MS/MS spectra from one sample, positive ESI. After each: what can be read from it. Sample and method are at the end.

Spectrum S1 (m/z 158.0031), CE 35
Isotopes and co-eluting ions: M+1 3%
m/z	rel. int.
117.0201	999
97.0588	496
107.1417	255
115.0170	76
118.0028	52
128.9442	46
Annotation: Likely inorganic or metal-containing ion. This scan alone may not settle the call. tR 2.9 min.

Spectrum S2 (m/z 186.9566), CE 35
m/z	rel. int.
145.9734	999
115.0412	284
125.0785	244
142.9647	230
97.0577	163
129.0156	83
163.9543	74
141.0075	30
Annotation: Likely inorganic or metal-containing ion. This scan alone may not settle the call. The spectrum may be mixed. tR 2.8 min.

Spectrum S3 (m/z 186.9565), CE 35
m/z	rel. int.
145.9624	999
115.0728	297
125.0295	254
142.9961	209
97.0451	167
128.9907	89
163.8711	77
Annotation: Likely inorganic or metal-containing ion. This scan alone may not settle the call. The spectrum may be mixed. tR 2.8 min.

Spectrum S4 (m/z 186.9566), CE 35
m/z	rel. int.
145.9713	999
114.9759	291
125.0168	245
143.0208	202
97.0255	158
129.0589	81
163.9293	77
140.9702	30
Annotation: Likely inorganic or metal-containing ion. The spectrum may be mixed. tR 2.8 min.

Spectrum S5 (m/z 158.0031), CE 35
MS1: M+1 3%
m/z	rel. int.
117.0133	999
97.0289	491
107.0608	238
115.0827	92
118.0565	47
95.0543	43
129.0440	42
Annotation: Likely inorganic or metal-containing ion. This scan alone may not settle the call. tR 2.8 min.

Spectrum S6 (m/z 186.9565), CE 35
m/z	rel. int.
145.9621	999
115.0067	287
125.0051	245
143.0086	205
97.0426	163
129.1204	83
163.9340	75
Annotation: Likely inorganic or metal-containing ion. The spectrum may be mixed. tR 2.7 min.

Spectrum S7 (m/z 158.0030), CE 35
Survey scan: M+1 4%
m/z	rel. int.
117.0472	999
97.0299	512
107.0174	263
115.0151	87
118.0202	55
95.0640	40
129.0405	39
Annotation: Likely inorganic or metal-containing ion. This scan alone may not settle the call. tR 2.8 min.

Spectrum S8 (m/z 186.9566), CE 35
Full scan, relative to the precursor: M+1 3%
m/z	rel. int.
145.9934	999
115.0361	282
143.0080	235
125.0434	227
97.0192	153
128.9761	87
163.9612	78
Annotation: Likely inorganic or metal-containing ion. This scan alone may not settle the call. tR 2.9 min.

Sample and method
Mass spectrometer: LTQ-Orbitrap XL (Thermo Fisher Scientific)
Sample metadata: blank or medium control
Project: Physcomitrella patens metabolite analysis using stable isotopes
